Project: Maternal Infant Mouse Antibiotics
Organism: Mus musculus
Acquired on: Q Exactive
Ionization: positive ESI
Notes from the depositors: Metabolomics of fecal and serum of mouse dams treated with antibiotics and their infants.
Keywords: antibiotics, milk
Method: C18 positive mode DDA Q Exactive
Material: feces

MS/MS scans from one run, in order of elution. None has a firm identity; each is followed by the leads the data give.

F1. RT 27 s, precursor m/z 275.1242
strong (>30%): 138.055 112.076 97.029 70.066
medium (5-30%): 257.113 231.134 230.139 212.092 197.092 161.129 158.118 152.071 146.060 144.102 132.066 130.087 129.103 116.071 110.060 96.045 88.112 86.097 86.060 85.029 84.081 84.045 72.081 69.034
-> C11H19N2O6+; most likely C11H18N2O6 as [M+H]+. No structure assigned.
Peaks: 69.034 C4H5O+ | 70.066 C4H8N+ | 72.081 C4H10N+ | 84.045 C4H6NO+ | 84.081 C5H10N+ | 85.029 C4H5O2+ | 86.060 C4H8NO+ | 86.097 C5H12N+ | 88.112 C5H14N+ | 96.045 C5H6NO+ | 97.029 C5H5O2+ | 110.060 C6H8NO+ | 112.076 C6H10NO+ | 116.071 C5H10NO2+ | 129.103 C6H13N2O+ | 130.087 C6H12NO2+ | 132.066 C5H10NO3+ | 138.055 C7H8NO2+ | 144.102 C7H14NO2+ | 146.060 C9H8NO+ | 152.071 C8H10NO2+ | 158.118 C8H16NO2+ | 161.129 C7H17N2O2+ | 197.092 C9H13N2O3+ | 212.092 C10H14NO4+ | 231.134 C10H19N2O4+ | 257.113 C11H17N2O5+
Structure candidates for C11H18N2O6 [M+H]+, most likely first: CC(=O)NCCCC(NC(=O)CCC(=O)O)C(=O)O (in silico), p=0.09 | CC(=O)NC(CCCNC(=O)CCC(=O)O)C(=O)O (in silico), p=0.06 | none of these, p=0.85

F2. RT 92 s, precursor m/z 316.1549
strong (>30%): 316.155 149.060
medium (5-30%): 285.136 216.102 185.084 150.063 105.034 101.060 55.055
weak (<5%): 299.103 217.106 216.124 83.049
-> Tentative composition C18H22NO4+.
Peaks: 55.055 C4H7+ | 101.060 C5H9O2+ | 105.034 C7H5O+ | 149.060 C9H9O2+ | 216.102 C13H14NO2+ | 216.124 C10H18NO4+ | 285.136 C17H19NO3+• | 316.155 precursor

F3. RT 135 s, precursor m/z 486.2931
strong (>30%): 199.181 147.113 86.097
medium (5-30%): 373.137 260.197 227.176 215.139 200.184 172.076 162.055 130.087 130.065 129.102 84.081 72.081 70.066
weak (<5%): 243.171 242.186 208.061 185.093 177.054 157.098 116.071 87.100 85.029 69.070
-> Tentative composition C22H40N5O7+.
Peaks: 70.066 C4H8N+ | 72.081 C4H10N+ | 84.081 C5H10N+ | 86.097 C5H12N+ | 116.071 C5H10NO2+ | 129.102 C6H13N2O+ | 130.065 C9H8N+ | 130.087 C6H12NO2+ | 147.113 C6H15N2O2+ | 157.098 C7H13N2O2+ | 162.055 C9H8NO2+ | 172.076 C11H10NO+ | 199.181 C11H23N2O+ | 215.139 C10H19N2O3+ | 227.176 C12H23N2O2+ | 242.186 C12H24N3O2+ | 260.197 C12H26N3O3+

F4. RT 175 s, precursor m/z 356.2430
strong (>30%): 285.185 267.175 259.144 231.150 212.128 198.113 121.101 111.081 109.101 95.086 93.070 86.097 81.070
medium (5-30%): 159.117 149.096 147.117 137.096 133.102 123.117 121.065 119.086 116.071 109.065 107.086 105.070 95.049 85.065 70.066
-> C19H34NO5+; most likely C19H33NO5 as [M+H]+. No structure assigned. A better scan would help confirm this.
Peaks: 70.066 C4H8N+ | 81.070 C6H9+ | 85.065 C5H9O+ | 86.097 C5H12N+ | 93.070 C7H9+ | 95.049 C6H7O+ | 95.086 C7H11+ | 105.070 C8H9+ | 107.086 C8H11+ | 109.065 C7H9O+ | 109.101 C8H13+ | 111.081 C7H11O+ | 116.071 C5H10NO2+ | 119.086 C9H11+ | 121.065 C8H9O+ | 123.117 C9H15+ | 133.102 C10H13+ | 137.096 C9H13O+ | 147.117 C11H15+ | 149.096 C10H13O+ | 159.117 C12H15+ | 198.113 C10H16NO3+ | 212.128 C11H18NO3+ | 267.175 C19H23O+ | 285.185 C19H25O2+

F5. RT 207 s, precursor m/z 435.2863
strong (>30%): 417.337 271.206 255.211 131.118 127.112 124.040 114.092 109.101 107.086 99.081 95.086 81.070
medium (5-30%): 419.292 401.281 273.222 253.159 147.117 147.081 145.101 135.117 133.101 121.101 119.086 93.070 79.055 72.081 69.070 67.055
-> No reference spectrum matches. Ranked ion formulas (unconfirmed): C24H39N2O5+ (95% of fragment height). Small ions: 147.117 C11H15+, 145.101 C11H13+, 135.117 C10H15+, 133.101 C10H13+, 131.118 C6H15N2O+, 127.112 C8H15O+, 124.040 C6H6NO2+, 119.086 C9H11+, 114.092 C6H12NO+, 109.101 C8H13+, 107.086 C8H11+, 99.081 C6H11O+, 95.086 C7H11+, 93.070 C7H9+, 81.070 C6H9+, 79.055 C6H7+, 72.081 C4H10N+, 69.070 C5H9+, 67.055 C5H7+.

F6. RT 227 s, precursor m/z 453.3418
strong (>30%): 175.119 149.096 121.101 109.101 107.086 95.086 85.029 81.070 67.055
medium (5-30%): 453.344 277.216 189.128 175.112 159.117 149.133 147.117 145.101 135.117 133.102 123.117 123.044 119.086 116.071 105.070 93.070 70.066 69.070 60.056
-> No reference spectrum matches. Formula: undetermined. Small ions: 159.117 C12H15+, 149.133 C11H17+, 149.096 C10H13O+, 147.117 C11H15+, 145.101 C11H13+, 135.117 C10H15+, 133.102 C10H13+, 123.117 C9H15+, 123.044 C7H7O2+, 119.086 C9H11+, 116.071 C5H10NO2+, 109.101 C8H13+, 107.086 C8H11+, 105.070 C8H9+, 95.086 C7H11+, 93.070 C7H9+, 85.029 C4H5O2+, 81.070 C6H9+, 70.066 C4H8N+, 69.070 C5H9+, 67.055 C5H7+. Commonly read as 70.066 (proline immonium), though other structures fit.

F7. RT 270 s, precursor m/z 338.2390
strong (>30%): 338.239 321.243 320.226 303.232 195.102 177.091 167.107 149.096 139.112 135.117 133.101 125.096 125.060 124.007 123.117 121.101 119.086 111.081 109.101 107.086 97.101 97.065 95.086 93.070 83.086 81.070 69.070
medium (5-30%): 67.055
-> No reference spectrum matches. Formula: undetermined. Small ions: 135.117 C10H15+, 133.101 C10H13+, 125.096 C8H13O+, 125.060 C7H9O2+, 123.117 C9H15+, 119.086 C9H11+, 111.081 C7H11O+, 109.101 C8H13+, 107.086 C8H11+, 97.101 C7H13+, 97.065 C6H9O+, 95.086 C7H11+, 93.070 C7H9+, 83.086 C6H11+, 81.070 C6H9+, 69.070 C5H9+, 67.055 C5H7+.

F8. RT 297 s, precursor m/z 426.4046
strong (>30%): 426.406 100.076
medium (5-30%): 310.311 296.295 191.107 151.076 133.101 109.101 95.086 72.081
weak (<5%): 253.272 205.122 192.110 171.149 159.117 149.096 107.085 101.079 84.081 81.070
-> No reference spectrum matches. Ranked ion formulas (unconfirmed): C25H52N3O2+ (89% of fragment height). Small ions: 133.101 C10H13+, 109.101 C8H13+, 100.076 C5H10NO+, 95.086 C7H11+, 72.081 C4H10N+.

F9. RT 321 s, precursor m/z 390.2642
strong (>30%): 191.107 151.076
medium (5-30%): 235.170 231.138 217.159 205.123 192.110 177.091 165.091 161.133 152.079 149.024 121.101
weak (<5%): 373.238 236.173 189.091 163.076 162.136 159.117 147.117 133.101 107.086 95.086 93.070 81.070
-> C23H36NO4+; most likely C23H32O4 as [M+NH4]+. No structure assigned.
Peaks: 81.070 C6H9+ | 95.086 C7H11+ | 107.086 C8H11+ | 149.024 C8H5O3+ | 151.076 C9H11O2+ | 161.133 C12H17+ | 163.076 C10H11O2+ | 165.091 C10H13O2+ | 177.091 C11H13O2+ | 191.107 C12H15O2+ | 205.123 C13H17O2+ | 217.159 C15H21O+ | 231.138 C15H19O2+ | 235.170 C15H23O2+ | 373.238 C23H33O4+
Structure candidates for C23H32O4 [M+NH4]+, most likely first: 9'-carboxy-gamma-tocotrienol, CC(=CCCC1(C)CCc2cc(O)c(C)c(C)c2O1)CCC=C(C)C(=O)O, p=0.26 | COc1cc(C)c2c(c1)CCC(C)(CCC=C(C)CC=CC(C)C(=O)O)O2, p=0.17 | none of these, p=0.57

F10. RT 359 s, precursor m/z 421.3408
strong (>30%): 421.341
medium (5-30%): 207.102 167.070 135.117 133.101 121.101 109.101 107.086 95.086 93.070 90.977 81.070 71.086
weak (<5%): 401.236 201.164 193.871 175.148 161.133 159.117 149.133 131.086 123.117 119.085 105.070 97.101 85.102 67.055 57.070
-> C23H46N2NaO3+; most likely C23H46N2O3 as [M+Na]+. No structure assigned. Likely class: Carboxylic acids and derivatives. This ion alone may not settle the call.
Peaks: 57.070 C4H9+ | 67.055 C5H7+ | 71.086 C5H11+ | 81.070 C6H9+ | 85.102 C6H13+ | 93.070 C7H9+ | 95.086 C7H11+ | 97.101 C7H13+ | 105.070 C8H9+ | 107.086 C8H11+ | 109.101 C8H13+ | 119.085 C9H11+ | 123.117 C9H15+ | 131.086 C10H11+ | 133.101 C10H13+ | 135.117 C10H15+ | 149.133 C11H17+ | 159.117 C12H15+ | 161.133 C12H17+ | 167.070 C9H11O3+ | 175.148 C13H19+ | 201.164 C15H21+ | 421.341 precursor

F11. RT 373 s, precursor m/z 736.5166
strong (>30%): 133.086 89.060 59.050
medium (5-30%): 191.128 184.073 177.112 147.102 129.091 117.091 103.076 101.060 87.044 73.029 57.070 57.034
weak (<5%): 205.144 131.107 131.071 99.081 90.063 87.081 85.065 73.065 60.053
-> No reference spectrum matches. Formula: undetermined. Small ions: 147.102 C7H15O3+, 133.086 C6H13O3+, 129.091 C7H13O2+, 117.091 C6H13O2+, 103.076 C5H11O2+, 101.060 C5H9O2+, 89.060 C4H9O2+, 87.044 C4H7O2+, 73.029 C3H5O2+, 59.050 C3H7O+, 57.070 C4H9+, 57.034 C3H5O+. Commonly read as 133.086 (polyethylene glycol unit), 89.060 (polyethylene glycol unit), though other structures fit.
